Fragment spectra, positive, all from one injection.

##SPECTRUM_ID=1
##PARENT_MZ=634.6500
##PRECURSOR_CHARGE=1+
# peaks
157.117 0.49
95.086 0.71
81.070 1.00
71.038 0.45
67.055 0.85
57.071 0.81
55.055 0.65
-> Ion formula probably C42H84NO2+. (p = 0.61). tR 630 s.

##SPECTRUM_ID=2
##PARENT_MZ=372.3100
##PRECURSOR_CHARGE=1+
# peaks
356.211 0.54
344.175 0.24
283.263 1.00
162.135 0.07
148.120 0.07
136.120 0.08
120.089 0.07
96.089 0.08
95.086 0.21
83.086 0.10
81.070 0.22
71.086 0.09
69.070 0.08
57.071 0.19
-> Ion formula probably C21H42NO4+. (p = 0.63). tR 630 s.

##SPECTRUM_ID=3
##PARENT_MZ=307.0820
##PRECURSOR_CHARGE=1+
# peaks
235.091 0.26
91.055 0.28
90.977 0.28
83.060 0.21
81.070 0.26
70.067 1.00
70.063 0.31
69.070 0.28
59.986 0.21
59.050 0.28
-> Ion formula probably C16H11N4O3+. This spectrum alone may not be enough to confirm it. tR 630 s.

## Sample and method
Species: Papio
MS platform: Q Exactive
Study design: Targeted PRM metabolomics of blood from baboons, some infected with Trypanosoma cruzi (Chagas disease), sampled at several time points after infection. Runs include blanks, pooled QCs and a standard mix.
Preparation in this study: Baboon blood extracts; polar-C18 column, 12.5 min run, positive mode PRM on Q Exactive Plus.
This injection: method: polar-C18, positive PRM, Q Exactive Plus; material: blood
Study: Massive UTEP BB Pos PRM 04192019
